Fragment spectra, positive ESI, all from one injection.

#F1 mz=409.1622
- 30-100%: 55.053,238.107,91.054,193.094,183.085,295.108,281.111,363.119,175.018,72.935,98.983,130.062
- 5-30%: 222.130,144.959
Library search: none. Formula candidates: C16H29N2O8S+, score 0.09. Mass differences fit C2H6O to 363.119. Small ions: 55.053 C4H7+. tR 2.1 min.

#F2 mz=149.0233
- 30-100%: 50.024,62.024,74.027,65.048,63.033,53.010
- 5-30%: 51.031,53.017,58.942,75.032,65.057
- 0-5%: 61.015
Ion formula probably C8H5O3+. Much of the strong signal is not assigned to this ion. tR 2.0 min.

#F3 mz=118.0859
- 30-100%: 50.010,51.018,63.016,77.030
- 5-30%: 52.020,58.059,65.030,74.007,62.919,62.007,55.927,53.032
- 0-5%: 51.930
Composition C5H12NO2+; not identified further. This scan alone may not settle the call. Much of the strong signal is not assigned to this ion. tR 1.4 min.

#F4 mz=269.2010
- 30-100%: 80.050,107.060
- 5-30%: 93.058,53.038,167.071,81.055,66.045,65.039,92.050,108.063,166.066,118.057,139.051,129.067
Likely 6PPD, CC(C)CC(C)Nc1ccc(Nc2ccccc2)cc1 (C18H24N2, [M+H]+). Likely class: Organonitrogen compounds. Estimated probability 0.88. tR 1.8 min.
Ranked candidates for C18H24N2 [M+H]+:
  6PPD, CC(C)CC(C)Nc1ccc(Nc2ccccc2)cc1, p=0.88
  4-N-hexan-2-yl-1-N-phenylbenzene-1,4-diamine, CCCCC(C)Nc1ccc(Nc2ccccc2)cc1, p=0.04
  not listed, p=0.08
Peak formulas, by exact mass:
  m/z 53.038 C4H5+
  m/z 65.039 C5H5+
  m/z 80.050 C5H6N+
  m/z 92.050 C6H6N+
  m/z 107.060 C6H7N2+

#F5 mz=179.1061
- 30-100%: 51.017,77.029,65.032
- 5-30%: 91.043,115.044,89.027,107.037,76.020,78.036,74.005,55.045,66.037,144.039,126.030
Composition C11H15O2+; not identified further. This scan alone may not settle the call. Much of the strong signal is not assigned to this ion. tR 1.4 min.

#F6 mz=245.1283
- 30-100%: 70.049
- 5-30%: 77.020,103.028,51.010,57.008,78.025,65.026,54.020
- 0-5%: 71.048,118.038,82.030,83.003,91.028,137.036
Ion formula probably C14H17N2O2+. This scan alone may not settle the call. Much of the strong signal is not assigned to this ion. tR 1.3 min.

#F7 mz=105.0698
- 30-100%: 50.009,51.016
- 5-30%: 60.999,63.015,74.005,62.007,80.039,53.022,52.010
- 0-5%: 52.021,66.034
Composition C8H9+; not identified further. Much of the strong signal is not assigned to this ion. tR 1.9 min.

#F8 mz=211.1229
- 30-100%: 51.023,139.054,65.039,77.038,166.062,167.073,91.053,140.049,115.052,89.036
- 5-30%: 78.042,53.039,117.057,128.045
Ion C14H15N2+, likely [M+H]+ of C14H14N2; structure open. Estimated probability 0.88. tR 1.8 min.
Ranked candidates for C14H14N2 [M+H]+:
  N,N-diphenylaziridin-1-amine, c1ccc(N(c2ccccc2)N2CC2)cc1, p=0.07
  2-ethenyl-1,1-diphenylhydrazine, C=CNN(c1ccccc1)c1ccccc1, p=0.05
  not listed, p=0.88
Peak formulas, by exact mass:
  m/z 51.023 C4H3+
  m/z 53.039 C4H5+
  m/z 65.039 C5H5+
  m/z 77.038 C6H5+
  m/z 91.053 C7H7+
  m/z 139.054 C11H7+ (loss of C3H8N2)
  m/z 140.049 C10H6N+ (loss of C4H9N)

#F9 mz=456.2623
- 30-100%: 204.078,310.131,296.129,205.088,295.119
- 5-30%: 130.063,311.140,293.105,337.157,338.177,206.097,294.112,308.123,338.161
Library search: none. No formula scored well. tR 1.6 min.

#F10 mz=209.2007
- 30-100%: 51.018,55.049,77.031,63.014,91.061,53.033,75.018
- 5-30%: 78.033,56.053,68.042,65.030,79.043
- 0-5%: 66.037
Ion formula probably C13H25N2+. This scan alone may not settle the call. Much of the strong signal is not assigned to this ion. tR 1.5 min.

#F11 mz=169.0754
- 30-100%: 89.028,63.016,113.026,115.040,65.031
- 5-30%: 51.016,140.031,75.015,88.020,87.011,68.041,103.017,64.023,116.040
Composition C11H9N2+; not identified further. This scan alone may not settle the call. Much of the strong signal is not assigned to this ion. tR 1.0 min.

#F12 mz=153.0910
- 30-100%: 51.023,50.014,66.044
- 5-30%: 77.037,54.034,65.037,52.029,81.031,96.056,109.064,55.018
Ion C9H13O2+, likely [M+H]+ of C9H12O2; structure open. Estimated probability 0.81. tR 1.2 min.
Peak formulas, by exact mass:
  m/z 51.023 C4H3+
  m/z 55.018 C3H3O+ (loss of C6H10O)
  m/z 65.037 C5H5+ (loss of C4H8O2)
  m/z 77.037 C6H5+ (loss of C3H8O2)
  m/z 109.064 C7H9O+ (loss of C2H4O)

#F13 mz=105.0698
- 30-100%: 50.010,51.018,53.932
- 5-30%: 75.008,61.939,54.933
Composition C8H9+; not identified further. This scan alone may not settle the call. Much of the strong signal is not assigned to this ion. tR 1.4 min.

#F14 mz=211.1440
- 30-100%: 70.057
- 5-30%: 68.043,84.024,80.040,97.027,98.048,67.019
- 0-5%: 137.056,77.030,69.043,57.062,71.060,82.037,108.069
Ion formula probably C11H19N2O2+. This scan alone may not settle the call. Much of the strong signal is not assigned to this ion. tR 1.2 min.

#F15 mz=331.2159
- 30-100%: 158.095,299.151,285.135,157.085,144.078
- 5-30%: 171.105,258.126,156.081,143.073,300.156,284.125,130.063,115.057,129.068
Ion formula probably C23H27N2+. This scan alone may not settle the call. Much of the strong signal is not assigned to this ion. tR 1.7 min.

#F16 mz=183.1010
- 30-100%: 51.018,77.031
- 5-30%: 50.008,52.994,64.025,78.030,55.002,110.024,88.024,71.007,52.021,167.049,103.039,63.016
Ion formula probably C10H15O3+. Much of the strong signal is not assigned to this ion. tR 1.6 min.

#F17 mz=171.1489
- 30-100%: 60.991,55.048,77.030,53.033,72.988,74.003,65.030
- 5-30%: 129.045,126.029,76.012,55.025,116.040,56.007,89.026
Composition C9H19N2O+; not identified further. This scan alone may not settle the call. Much of the strong signal is not assigned to this ion. tR 1.5 min.

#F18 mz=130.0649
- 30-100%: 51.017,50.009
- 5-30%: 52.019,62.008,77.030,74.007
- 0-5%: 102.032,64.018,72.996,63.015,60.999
Ion formula probably C9H8N+. Much of the strong signal is not assigned to this ion. tR 1.2 min.

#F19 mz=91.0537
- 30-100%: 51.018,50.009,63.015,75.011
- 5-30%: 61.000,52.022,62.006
Ion formula probably C7H7+. This scan alone may not settle the call. Much of the strong signal is not assigned to this ion. tR 1.4 min.

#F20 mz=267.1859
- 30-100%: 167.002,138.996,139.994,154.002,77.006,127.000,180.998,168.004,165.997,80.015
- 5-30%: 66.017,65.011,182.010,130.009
Ion formula probably C18H23N2+. This scan alone may not settle the call. Much of the strong signal is not assigned to this ion. tR 1.7 min.

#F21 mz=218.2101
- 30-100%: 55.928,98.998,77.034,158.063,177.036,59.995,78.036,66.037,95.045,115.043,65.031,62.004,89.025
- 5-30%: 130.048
Ion formula probably C12H28NO2+. This scan alone may not settle the call. Much of the strong signal is not assigned to this ion. tR 1.4 min.

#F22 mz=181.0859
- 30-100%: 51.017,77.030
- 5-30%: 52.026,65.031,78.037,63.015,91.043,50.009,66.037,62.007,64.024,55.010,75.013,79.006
Ion formula probably C10H13O3+. Much of the strong signal is not assigned to this ion. tR 1.0 min.

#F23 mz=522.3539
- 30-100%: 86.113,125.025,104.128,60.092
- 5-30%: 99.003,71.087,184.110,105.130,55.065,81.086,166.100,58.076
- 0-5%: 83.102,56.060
Composition C26H53NO7P+; not identified further. This scan alone may not settle the call. Much of the strong signal is not assigned to this ion. tR 1.6 min.

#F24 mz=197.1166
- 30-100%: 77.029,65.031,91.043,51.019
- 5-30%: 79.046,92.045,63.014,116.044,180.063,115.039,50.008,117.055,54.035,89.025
Ion formula probably C11H17O3+. This scan alone may not settle the call. Much of the strong signal is not assigned to this ion. tR 1.3 min.

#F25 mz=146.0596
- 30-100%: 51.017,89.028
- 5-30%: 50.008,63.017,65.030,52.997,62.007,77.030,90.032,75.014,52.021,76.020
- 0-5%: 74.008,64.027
Composition C9H8NO+; not identified further. Much of the strong signal is not assigned to this ion. tR 1.0 min.

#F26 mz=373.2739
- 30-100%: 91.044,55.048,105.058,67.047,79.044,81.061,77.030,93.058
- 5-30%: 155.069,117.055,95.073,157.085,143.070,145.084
Composition C24H37O3+; not identified further. This scan alone may not settle the call. Much of the strong signal is not assigned to this ion. tR 1.9 min.

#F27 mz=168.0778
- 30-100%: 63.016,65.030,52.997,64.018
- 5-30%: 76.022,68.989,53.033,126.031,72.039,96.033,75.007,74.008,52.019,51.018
Ion formula probably C7H10N3O2+. This scan alone may not settle the call. Much of the strong signal is not assigned to this ion. tR 1.6 min.

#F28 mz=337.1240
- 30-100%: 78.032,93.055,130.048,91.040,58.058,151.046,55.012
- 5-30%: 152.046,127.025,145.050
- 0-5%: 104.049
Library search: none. No formula scored well. tR 1.3 min.

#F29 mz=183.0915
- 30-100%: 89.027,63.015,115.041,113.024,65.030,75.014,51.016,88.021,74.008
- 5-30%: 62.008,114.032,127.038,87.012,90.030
Ion formula probably C12H11N2+. This scan alone may not settle the call. Much of the strong signal is not assigned to this ion. tR 1.1 min.

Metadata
Source: Antarctic bacteria
MS platform: Agilent QTOF
Medium: CGA
Title: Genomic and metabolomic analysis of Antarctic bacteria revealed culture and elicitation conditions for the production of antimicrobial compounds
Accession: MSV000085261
